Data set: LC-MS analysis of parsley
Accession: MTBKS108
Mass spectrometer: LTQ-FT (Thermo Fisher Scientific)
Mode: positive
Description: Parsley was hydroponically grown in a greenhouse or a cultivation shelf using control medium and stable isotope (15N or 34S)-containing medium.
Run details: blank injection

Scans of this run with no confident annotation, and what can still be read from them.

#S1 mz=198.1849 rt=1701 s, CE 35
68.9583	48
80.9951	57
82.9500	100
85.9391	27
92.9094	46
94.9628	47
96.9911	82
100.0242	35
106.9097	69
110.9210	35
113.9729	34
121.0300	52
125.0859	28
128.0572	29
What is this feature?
Tentative composition C12H24NO+. Much of the strong signal is not assigned to this ion.

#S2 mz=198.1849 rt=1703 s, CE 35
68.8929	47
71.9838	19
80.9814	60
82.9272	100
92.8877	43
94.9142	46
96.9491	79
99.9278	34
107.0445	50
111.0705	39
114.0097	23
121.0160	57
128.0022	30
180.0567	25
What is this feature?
Tentative composition C12H24NO+. A better scan would help confirm this. Much of the strong signal is not assigned to this ion. The spectrum may be mixed.

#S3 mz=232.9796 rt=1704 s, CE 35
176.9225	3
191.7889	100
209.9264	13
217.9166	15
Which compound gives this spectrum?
Reads as inorganic or metal-containing ion.

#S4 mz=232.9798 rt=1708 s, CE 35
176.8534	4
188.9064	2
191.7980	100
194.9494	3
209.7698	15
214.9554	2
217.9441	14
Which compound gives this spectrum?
Reads as inorganic or metal-containing ion. A better scan would help confirm this.

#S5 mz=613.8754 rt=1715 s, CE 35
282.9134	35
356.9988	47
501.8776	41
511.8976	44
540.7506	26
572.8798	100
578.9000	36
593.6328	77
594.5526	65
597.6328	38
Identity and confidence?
Reads as inorganic or metal-containing ion. The spectrum may be mixed.

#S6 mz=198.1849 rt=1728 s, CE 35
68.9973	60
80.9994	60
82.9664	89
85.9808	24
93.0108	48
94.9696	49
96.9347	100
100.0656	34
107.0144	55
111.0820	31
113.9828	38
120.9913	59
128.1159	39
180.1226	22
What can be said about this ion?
Tentative composition C12H24NO+. Much of the strong signal is not assigned to this ion.

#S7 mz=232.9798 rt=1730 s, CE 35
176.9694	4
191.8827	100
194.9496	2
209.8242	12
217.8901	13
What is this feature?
Reads as inorganic or metal-containing ion.

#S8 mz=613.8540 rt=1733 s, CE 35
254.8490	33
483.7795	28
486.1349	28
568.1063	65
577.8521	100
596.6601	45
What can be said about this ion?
Reads as inorganic or metal-containing ion. The spectrum may be mixed.

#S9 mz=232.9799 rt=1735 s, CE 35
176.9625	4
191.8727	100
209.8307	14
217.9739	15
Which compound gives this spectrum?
Reads as inorganic or metal-containing ion. The spectrum may be mixed.

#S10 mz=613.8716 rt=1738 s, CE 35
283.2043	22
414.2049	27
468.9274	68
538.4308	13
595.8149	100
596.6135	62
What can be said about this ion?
Reads as inorganic or metal-containing ion. The spectrum may be mixed.

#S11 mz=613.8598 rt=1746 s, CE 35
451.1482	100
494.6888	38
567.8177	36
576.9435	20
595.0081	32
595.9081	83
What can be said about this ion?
Reads as inorganic or metal-containing ion. The spectrum may be mixed.

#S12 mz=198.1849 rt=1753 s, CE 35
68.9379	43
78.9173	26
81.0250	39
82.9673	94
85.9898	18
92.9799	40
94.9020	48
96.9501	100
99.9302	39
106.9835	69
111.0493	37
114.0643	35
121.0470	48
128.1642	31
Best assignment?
Tentative composition C12H24NO+. Much of the strong signal is not assigned to this ion.

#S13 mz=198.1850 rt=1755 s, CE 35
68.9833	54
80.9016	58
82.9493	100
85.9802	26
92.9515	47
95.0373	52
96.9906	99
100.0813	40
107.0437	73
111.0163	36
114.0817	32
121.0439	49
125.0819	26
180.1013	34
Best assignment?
No formula scored well. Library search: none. The spectrum may be mixed.

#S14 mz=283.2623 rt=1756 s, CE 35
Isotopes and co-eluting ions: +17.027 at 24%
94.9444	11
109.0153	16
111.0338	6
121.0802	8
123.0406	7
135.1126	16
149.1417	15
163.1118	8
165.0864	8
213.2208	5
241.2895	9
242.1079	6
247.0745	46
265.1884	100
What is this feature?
No formula scored well. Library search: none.

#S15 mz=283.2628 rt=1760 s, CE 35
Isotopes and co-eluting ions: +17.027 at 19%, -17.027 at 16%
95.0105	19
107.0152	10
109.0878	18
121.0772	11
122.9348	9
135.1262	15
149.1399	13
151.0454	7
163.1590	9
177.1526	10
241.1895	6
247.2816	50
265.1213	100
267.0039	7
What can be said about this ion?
Tentative composition C18H35O2+. Much of the strong signal is not assigned to this ion.
